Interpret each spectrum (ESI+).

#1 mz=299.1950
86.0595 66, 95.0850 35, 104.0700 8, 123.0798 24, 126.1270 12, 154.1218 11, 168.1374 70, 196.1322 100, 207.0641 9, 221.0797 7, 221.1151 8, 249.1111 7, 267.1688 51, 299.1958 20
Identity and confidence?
Neutral losses: CH4O to 267.1688. By mass alone: 168.1374 C10H18NO+, 154.1218 C9H16NO+, 126.1270 C8H16N+, 123.0798 C8H11O+, 104.0700 C4H10NO2+, 95.0850 C7H11+, 86.0595 C4H8NO+. Formula candidates: C15H27N2O4+, score 0.47. It comes off at 5.2 min.

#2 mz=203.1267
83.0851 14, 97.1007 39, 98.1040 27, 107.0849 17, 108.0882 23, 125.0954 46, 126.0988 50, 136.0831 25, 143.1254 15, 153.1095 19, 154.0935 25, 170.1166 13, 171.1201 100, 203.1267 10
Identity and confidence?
Composition C10H19O4+; not identified further. Some main peaks are unassigned, so the spectrum may be mixed. It comes off at 5.3 min.

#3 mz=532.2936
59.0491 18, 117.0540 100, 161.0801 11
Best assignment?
[M+NH4]+ of C22H42O13, probably COC(=O)COCCOCCOCCOCCOCCOCCOCCOCCOCC(=O)OC. Class: Carboxylic acids and derivatives. It comes off at 5.3 min.
Fragment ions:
  161.0801 C7H13O4+ (*CCOCCOCC(=O)OC)
  117.0540 C5H9O3+ (*CCOCC(=O)OC)
  59.0491 C3H7O+
Ranked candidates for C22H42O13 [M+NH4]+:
  COC(=O)COCCOCCOCCOCCOCCOCCOCCOCCOCC(=O)OC, p=74%
  O=C(O)CCOCCOCCOCCOCCOCCOCCOCCOCCOCCC(=O)O, p=3%
  something else, p=23%

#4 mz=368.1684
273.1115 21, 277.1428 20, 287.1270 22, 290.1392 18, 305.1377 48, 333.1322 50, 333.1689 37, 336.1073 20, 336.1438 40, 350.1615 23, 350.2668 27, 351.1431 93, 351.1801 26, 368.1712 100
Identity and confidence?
Neutral losses: H2O + NH3 to 333.1322. It comes off at 5.3 min.

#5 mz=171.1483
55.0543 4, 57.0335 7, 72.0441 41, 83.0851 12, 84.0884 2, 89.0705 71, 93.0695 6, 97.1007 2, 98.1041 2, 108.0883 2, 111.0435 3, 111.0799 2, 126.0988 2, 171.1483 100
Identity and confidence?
[M+H]+ of C9H18N2O; a weak lead is 3-Cyclohexyl-1,1-dimethylurea, CN(C)C(=O)NC1CCCCC1 or something close to it. It comes off at 5.3 min.
Fragment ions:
  171.1483 precursor
  93.0695 C7H9+ (C2H10N2O lost)
  89.0705 C3H9N2O+ (C6H10 lost)
  83.0851 C6H11+ (C3H8N2O lost)
  72.0441 C3H6NO+ (C6H13N lost)
  57.0335 C3H5O+ (C6H14N2 lost)
  55.0543 C4H7+ (C5H12N2O lost)
Ranked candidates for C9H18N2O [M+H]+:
  3-Cyclohexyl-1,1-dimethylurea, CN(C)C(=O)NC1CCCCC1, p=32%
  something else, p=68%

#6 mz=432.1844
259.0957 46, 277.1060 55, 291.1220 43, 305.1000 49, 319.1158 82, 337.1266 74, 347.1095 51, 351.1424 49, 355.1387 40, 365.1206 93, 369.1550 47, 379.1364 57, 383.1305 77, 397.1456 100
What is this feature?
Composition C19H30NO10+; not identified further. It comes off at 5.3 min.
Fragment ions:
  383.1305 C18H23O9+ (CH7NO lost)
  379.1364 C19H23O8+ (2 H2O + NH3 lost)
  365.1206 C18H21O8+ (CH9NO2 lost)
  351.1424 C18H23O7+ (CH7NO3 lost)
  337.1266 C17H21O7+ (C2H9NO3 lost)
  319.1158 C17H19O6+ (C2H11NO4 lost)
  305.1000 C16H17O6+ (C3H13NO4 lost)
  291.1220 C16H19O5+ (C3H11NO5 lost)

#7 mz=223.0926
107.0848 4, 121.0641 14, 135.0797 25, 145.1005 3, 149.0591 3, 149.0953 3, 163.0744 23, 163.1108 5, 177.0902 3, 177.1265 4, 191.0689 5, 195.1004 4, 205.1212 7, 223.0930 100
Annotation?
C10H16NaO4+; most likely C10H16O4 as [M+Na]+. No structure assigned. It comes off at 5.3 min.
Fragment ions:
  223.0930 precursor
  163.0744 C10H11O2+ (H5NaO2 lost)
  149.0953 C10H13O+ (H3NaO3 lost)
  149.0591 C9H9O2+ (CH7NaO2 lost)
  135.0797 C9H11O+ (CH5NaO3 lost)
  121.0641 C8H9O+ (C2H7NaO3 lost)
  107.0848 C8H11+ (C2H5NaO4 lost)
Ranked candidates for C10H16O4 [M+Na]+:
  Camphoric acid, CC1(C(=O)O)CCC(C(=O)O)C1(C)C, p=10%
  something else, p=90%

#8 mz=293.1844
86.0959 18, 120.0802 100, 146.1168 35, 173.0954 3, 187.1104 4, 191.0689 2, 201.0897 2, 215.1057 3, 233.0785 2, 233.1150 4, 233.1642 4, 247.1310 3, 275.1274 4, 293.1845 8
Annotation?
[M+H]+ of C16H24N2O3; a weak lead is COC(=O)C(CC(C)C)NC(=O)C(N)Cc1ccccc1 or something close to it. Class: Carboxylic acids and derivatives. It comes off at 5.3 min.
Fragment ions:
  293.1845 precursor
  233.1150 C14H17O3+ (C2H8N2 lost)
  146.1168 C7H16NO2+ (C9H9NO lost)
  120.0802 C8H10N+ (C8H15NO3 lost)
  86.0959 C5H12N+
Ranked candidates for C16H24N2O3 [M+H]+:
  COC(=O)C(CC(C)C)NC(=O)C(N)Cc1ccccc1, p=30%
  something else, p=70%

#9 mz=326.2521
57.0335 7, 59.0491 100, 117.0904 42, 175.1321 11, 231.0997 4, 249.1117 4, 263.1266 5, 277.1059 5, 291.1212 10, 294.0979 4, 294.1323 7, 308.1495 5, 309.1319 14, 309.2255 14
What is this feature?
Likely PPG (5), CC(O)COC(C)COC(C)COC(C)COC(C)CO or a close isomer (C15H32O6, [M+NH4]+). Class: Organooxygen compounds. It comes off at 5.3 min.
Fragment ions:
  309.2255 C15H33O6+ (NH3 lost)
  175.1321 C9H19O3+ (C6H17NO3 lost)
  117.0904 C6H13O2+
  59.0491 C3H7O+
  57.0335 C3H5O+
Ranked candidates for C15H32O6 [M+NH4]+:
  PPG (5), CC(O)COC(C)COC(C)COC(C)COC(C)CO, p=41%
  OCCCOCCCOCCCOCCCOCCCO, p=7%
  CC(O)COC(C)COCC(C)OCC(C)OCC(C)O, p=5%
  CC(O)COCC(C)OC(C)COCC(C)OC(C)CO, p=4%
  something else, p=43%

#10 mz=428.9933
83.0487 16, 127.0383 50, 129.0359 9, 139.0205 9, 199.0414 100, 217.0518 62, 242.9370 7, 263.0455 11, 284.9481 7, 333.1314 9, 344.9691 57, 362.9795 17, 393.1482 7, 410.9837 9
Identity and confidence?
By mass alone: 127.0383 C6H7O3+, 83.0487 C5H7O+. It comes off at 5.4 min.

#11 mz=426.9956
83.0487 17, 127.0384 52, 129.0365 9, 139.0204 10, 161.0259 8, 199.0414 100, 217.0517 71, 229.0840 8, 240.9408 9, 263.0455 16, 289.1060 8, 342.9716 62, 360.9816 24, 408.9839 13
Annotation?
Neutral losses: H2O to 408.9839. By mass alone: 127.0384 C6H7O3+, 83.0487 C5H7O+. It comes off at 5.4 min.

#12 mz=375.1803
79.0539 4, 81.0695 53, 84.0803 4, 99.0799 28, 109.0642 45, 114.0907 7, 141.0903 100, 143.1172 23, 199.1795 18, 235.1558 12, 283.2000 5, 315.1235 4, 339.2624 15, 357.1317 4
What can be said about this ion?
Formula candidates: C22H23N4O2+, score 0.53; C20H28N2O3P+, score 0.11. Top candidate: [M+H]+ of C22H22N4O2. If C22H23N4O2+: main product ions: 143.1172 C7H15N2O+, 141.0903 C8H13O2+, 114.0907 C6H12NO+, 109.0642 C7H9O+, 99.0799 C6H11O+, 84.0803 C5H10N+, 81.0695 C6H9+. It comes off at 5.4 min.

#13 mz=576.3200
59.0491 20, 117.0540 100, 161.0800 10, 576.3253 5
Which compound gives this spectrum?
[M+NH4]+ of C24H46O14; best candidate, uncertain: COC(=O)COCCOCCOCCOCCOCCOCCOCCOCCOCCOCC(=O)OC. Class: Carboxylic acids and derivatives. It comes off at 5.4 min.
Fragment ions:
  576.3253 precursor
  161.0800 C7H13O4+
  117.0540 C5H9O3+
  59.0491 C3H7O+
Ranked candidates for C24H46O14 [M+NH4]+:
  COC(=O)COCCOCCOCCOCCOCCOCCOCCOCCOCCOCC(=O)OC, p=55%
  O=C(O)CCOCCOCCOCCOCCOCCOCCOCCOCCOCCOCCC(=O)O, p=8%
  something else, p=37%

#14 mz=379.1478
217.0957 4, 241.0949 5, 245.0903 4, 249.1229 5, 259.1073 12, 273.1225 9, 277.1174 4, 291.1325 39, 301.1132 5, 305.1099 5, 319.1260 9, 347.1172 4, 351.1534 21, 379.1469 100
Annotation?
Best ion formula, uncertain: C18H23N2O7+. It comes off at 5.4 min.
Fragment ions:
  379.1469 precursor
  351.1534 C17H23N2O6+ (CO lost)
  301.1132 C13H19NO7+•
  291.1325 C15H19N2O4+ (C3H4O3 lost)
  277.1174 C14H17N2O4+ (C4H6O3 lost)
  273.1225 C15H17N2O3+ (C3H6O4 lost)
  249.1229 C13H17N2O3+ (C5H6O4 lost)
  245.0903 C13H13N2O3+ (C5H10O4 lost)
  241.0949 C14H13N2O2+ (C4H10O5 lost)
  217.0957 C12H13N2O2+ (C6H10O5 lost)

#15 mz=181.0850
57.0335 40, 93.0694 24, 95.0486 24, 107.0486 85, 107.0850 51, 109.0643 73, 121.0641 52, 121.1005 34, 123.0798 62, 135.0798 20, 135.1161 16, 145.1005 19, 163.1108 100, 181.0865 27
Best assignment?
Composition C10H13O3+; not identified further. It comes off at 5.4 min.
Fragment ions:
  181.0865 precursor
  135.0798 C9H11O+ (CH2O2 lost)
  123.0798 C8H11O+ (C2H2O2 lost)
  121.0641 C8H9O+ (C2H4O2 lost)
  109.0643 C7H9O+ (C3H4O2 lost)
  107.0850 C8H11+ (C2H2O3 lost)
  107.0486 C7H7O+ (C3H6O2 lost)
  95.0486 C6H7O+ (C4H6O2 lost)
  93.0694 C7H9+ (C3H4O3 lost)
  57.0335 C3H5O+ (C7H8O2 lost)

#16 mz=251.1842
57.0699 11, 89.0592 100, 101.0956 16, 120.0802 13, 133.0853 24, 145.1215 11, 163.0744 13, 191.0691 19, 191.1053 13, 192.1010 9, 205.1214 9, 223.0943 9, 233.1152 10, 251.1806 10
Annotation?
By mass alone: 145.1215 C8H17O2+, 133.0853 C6H13O3+, 120.0802 C8H10N+, 101.0956 C6H13O+, 89.0592 C4H9O2+, 57.0699 C4H9+. Commonly read as 133.0853 (polyethylene glycol unit), 89.0592 (polyethylene glycol unit), though other structures fit. Formula candidates: C12H27O5+, score 0.27. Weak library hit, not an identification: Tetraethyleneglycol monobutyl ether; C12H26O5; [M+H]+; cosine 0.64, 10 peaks. It comes off at 5.4 min.

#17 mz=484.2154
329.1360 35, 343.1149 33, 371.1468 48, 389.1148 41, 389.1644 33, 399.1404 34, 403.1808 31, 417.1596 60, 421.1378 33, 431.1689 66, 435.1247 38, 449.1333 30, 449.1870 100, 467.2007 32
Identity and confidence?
Best ion formula, uncertain: C23H34NO10+. It comes off at 5.4 min.

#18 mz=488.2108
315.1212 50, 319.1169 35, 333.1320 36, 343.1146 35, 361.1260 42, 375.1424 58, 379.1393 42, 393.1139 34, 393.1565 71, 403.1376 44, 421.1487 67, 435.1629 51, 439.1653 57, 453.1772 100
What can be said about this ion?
Best ion formula, uncertain: C22H34NO11+. It comes off at 5.5 min.

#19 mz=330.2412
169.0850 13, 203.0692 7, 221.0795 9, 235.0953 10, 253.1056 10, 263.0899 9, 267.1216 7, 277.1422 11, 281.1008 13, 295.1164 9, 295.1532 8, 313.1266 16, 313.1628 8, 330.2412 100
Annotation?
Unknown. It comes off at 5.5 min.

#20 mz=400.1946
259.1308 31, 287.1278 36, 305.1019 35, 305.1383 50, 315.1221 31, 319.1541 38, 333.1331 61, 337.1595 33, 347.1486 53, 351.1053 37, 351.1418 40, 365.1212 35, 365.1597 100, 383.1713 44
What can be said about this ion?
Composition C19H30NO8+; not identified further. Another ion of the same compound would help confirm this. It comes off at 5.5 min.

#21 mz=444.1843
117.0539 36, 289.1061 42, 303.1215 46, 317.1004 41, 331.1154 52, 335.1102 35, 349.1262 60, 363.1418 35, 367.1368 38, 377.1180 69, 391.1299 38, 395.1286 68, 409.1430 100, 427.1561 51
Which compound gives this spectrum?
Composition C20H30NO10+; not identified further. It comes off at 5.5 min.
Fragment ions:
  367.1368 C18H23O8+ (C2H7NO2 lost)
  363.1418 C19H23O7+ (CH7NO3 lost)
  349.1262 C18H21O7+ (C2H9NO3 lost)
  335.1102 C17H19O7+ (C3H11NO3 lost)
  331.1154 C18H19O6+ (C2H11NO4 lost)
  317.1004 C17H17O6+ (C3H13NO4 lost)
  303.1215 C17H19O5+ (C3H11NO5 lost)
  117.0539 C5H9O3+

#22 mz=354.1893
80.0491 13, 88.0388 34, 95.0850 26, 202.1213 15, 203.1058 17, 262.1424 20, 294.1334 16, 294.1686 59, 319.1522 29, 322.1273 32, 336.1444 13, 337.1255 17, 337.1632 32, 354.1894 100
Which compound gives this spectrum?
C18H28NO6+; most likely C18H27NO6 as [M+H]+. No structure assigned. It comes off at 5.6 min.
Fragment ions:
  354.1894 precursor
  337.1632 C18H25O6+ (NH3 lost)
  319.1522 C18H23O5+ (H2O + NH3 lost)
  294.1686 C16H24NO4+ (C2H4O2 lost)
  262.1424 C15H20NO3+ (C3H8O3 lost)
  203.1058 C13H15O2+ (C5H13NO4 lost)
  202.1213 C13H16NO+ (C5H12O5 lost)
  95.0850 C7H11+
  88.0388 C3H6NO2+
  80.0491 C5H6N+

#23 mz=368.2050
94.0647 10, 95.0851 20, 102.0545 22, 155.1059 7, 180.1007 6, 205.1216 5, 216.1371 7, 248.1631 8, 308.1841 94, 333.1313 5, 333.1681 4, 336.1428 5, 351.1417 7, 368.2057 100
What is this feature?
C19H30NO6+; most likely C19H29NO6 as [M+H]+. No structure assigned. It comes off at 5.6 min.
Fragment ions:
  368.2057 precursor
  333.1681 C19H25O5+ (H2O + NH3 lost)
  308.1841 C17H26NO4+ (C2H4O2 lost)
  248.1631 C15H22NO2+ (C4H8O4 lost)
  216.1371 C14H18NO+ (C5H12O5 lost)
  205.1216 C13H17O2+ (C6H13NO4 lost)
  180.1007 C10H14NO2+ (C9H16O4 lost)
  155.1059 C9H15O2+
  102.0545 C4H8NO2+
  95.0851 C7H11+
  94.0647 C6H8N+

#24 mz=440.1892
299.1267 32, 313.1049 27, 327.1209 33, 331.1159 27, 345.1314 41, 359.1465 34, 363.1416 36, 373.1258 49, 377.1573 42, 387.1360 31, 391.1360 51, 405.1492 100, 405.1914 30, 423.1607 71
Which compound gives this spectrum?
Composition C21H30NO9+; not identified further. It comes off at 5.6 min.
Fragment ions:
  391.1360 C20H23O8+ (CH7NO lost)
  377.1573 C20H25O7+ (CH5NO2 lost)
  373.1258 C20H21O7+ (CH9NO2 lost)
  363.1416 C19H23O7+ (C2H7NO2 lost)
  359.1465 C20H23O6+ (CH7NO3 lost)
  345.1314 C19H21O6+ (C2H9NO3 lost)
  331.1159 C18H19O6+ (C3H11NO3 lost)
  327.1209 C19H19O5+ (C2H11NO4 lost)
  313.1049 C18H17O5+ (C3H13NO4 lost)
  299.1267 C18H19O4+ (C3H11NO5 lost)

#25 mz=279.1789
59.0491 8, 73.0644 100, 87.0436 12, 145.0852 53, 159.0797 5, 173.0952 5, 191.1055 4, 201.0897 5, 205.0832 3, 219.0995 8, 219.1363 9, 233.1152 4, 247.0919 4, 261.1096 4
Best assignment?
C13H27O6+; most likely C13H26O6 as [M+H]+. No structure assigned. It comes off at 5.6 min.
Fragment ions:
  145.0852 C7H13O3+ (C6H14O3 lost)
  87.0436 C4H7O2+ (C9H20O4 lost)
  73.0644 C4H9O+
  59.0491 C3H7O+

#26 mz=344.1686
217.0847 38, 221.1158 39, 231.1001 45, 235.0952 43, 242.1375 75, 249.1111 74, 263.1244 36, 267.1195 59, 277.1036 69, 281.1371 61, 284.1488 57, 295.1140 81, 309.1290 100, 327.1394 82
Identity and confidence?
Composition C16H26NO7+; not identified further. It comes off at 5.6 min.
Fragment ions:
  281.1371 C15H21O5+ (CH5NO2 lost)
  249.1111 C14H17O4+ (C2H9NO3 lost)
  242.1375 C12H20NO4+ (C4H6O3 lost)
  235.0952 C13H15O4+ (C3H11NO3 lost)
  231.1001 C14H15O3+ (C2H11NO4 lost)
  221.1158 C13H17O3+ (C3H9NO4 lost)
  217.0847 C13H13O3+ (C3H13NO4 lost)

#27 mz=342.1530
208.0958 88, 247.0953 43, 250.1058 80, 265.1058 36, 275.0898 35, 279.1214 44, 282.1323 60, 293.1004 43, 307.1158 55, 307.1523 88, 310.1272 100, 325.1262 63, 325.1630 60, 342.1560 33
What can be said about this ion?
C16H24NO7+; most likely C16H23NO7 as [M+H]+. No structure assigned. It comes off at 5.6 min.
Fragment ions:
  342.1560 precursor
  325.1262 C16H21O7+ (NH3 lost)
  310.1272 C15H20NO6+ (CH4O lost)
  307.1158 C16H19O6+ (H2O + NH3 lost)
  293.1004 C15H17O6+ (CH7NO lost)
  282.1323 C14H20NO5+ (C2H4O2 lost)
  279.1214 C15H19O5+ (CH5NO2 lost)
  275.0898 C15H15O5+ (CH9NO2 lost)
  265.1058 C14H17O5+ (C2H7NO2 lost)
  250.1058 C13H16NO4+ (C3H8O3 lost)
  247.0953 C14H15O4+ (C2H9NO3 lost)
  208.0958 C11H14NO3+ (C5H10O4 lost)

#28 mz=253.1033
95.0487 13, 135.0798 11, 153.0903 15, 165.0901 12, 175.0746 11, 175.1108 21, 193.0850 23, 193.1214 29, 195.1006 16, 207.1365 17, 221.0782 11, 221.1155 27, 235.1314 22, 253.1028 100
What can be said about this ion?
C11H18NaO5+; most likely C11H18O5 as [M+Na]+. No structure assigned. It comes off at 5.6 min.
Fragment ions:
  253.1028 precursor
  195.1006 C11H15O3+ (H3NaO2 lost)
  193.0850 C11H13O3+ (H5NaO2 lost)
  175.0746 C11H11O2+ (H7NaO3 lost)
  165.0901 C10H13O2+ (CH5NaO3 lost)
  153.0903 C9H13O2+ (C2H5NaO3 lost)
  135.0798 C9H11O+ (C2H7NaO4 lost)
  95.0487 C6H7O+ (C5H11NaO4 lost)

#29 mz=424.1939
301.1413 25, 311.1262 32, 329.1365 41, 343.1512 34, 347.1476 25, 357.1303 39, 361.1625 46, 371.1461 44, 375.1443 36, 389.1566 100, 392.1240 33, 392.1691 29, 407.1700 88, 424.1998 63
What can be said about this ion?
Neutral losses: H2O + NH3 to 389.1566. It comes off at 5.7 min.

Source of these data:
Source given for the study: environmental samples
Extract: PPL solid-phase extraction
Material: algae extract 5% in marine DOM
Method: laboratory 30
Data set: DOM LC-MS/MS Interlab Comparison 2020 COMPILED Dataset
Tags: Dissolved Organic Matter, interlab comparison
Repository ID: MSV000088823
